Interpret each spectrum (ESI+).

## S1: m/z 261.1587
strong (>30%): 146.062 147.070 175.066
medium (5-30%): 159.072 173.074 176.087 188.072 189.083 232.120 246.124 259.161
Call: Ion formula probably C15H21N2O2+. Elutes at 490 s.

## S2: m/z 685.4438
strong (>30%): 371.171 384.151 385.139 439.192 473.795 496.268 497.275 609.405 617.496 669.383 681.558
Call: [M+Na]+ of C42H63O4P, probably Tris(2,4-di-tert-butylphenyl)phosphate, CC(C)(C)c1ccc(OP(=O)(Oc2ccc(C(C)(C)C)cc2C(C)(C)C)Oc2ccc(C(C)(C)C)cc2C(C)(C)C)c(C(C)(C)C)c1. Another ion of the same compound would help confirm this. Elutes at 504 s.
Fragment ions: 497.275 C28H43NaO4P+ (C14H20 lost) | 371.171 C20H29NaO3P+

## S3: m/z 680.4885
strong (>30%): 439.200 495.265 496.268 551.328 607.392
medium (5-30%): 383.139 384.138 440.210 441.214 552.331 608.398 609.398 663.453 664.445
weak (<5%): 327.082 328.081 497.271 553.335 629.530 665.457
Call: [M+NH4]+ of C42H63O4P, probably Tris(2,4-di-tert-butylphenyl)phosphate, CC(C)(C)c1ccc(OP(=O)(Oc2ccc(C(C)(C)C)cc2C(C)(C)C)Oc2ccc(C(C)(C)C)cc2C(C)(C)C)c(C(C)(C)C)c1. Class: Organic phosphoric acids and derivatives. Elutes at 510 s.
Structure candidates for C42H63O4P [M+NH4]+, most likely first: Tris(2,4-di-tert-butylphenyl)phosphate, CC(C)(C)c1ccc(OP(=O)(Oc2ccc(C(C)(C)C)cc2C(C)(C)C)Oc2ccc(C(C)(C)C)cc2C(C)(C)C)c(C(C)(C)C)c1 84% | other 16%
Fragment ions: 664.445 C41H63NO4P+ (CH4 lost) | 663.453 C42H64O4P+ (NH3 lost) | 607.392 C38H56O4P+ (C4H11N lost) | 551.328 C34H48O4P+ (C8H19N lost) | 495.265 C30H40O4P+ (C12H27N lost) | 441.214 C26H34O4P+ | 439.200 C26H32O4P+ | 384.138 C21H23NO4P+ | 383.139 C22H24O4P+

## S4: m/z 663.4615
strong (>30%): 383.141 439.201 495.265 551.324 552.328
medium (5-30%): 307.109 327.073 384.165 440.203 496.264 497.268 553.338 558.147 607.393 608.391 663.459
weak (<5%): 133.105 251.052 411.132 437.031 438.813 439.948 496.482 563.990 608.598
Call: Ion formula probably C42H64O4P+. This scan alone may not settle the call. Elutes at 510 s.
Structure candidates for C42H63O4P [M+H]+, most likely first: Tris(2,4-di-tert-butylphenyl)phosphate, CC(C)(C)c1ccc(OP(=O)(Oc2ccc(C(C)(C)C)cc2C(C)(C)C)Oc2ccc(C(C)(C)C)cc2C(C)(C)C)c(C(C)(C)C)c1 23% | other 77%
Fragment ions: 663.459 C42H64O4P+ precursor | 607.393 C38H56O4P+ (C4H8 lost) | 553.338 C34H50O4P+ (C8H14 lost) | 551.324 C34H48O4P+ (C8H16 lost) | 495.265 C30H40O4P+ (C12H24 lost) | 439.201 C26H32O4P+ | 383.141 C22H24O4P+

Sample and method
Species: Pseudomonas aeruginosa
MS platform: microTOF LC
This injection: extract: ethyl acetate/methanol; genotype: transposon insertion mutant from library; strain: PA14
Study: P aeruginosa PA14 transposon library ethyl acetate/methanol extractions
Keywords: proteomics
MassIVE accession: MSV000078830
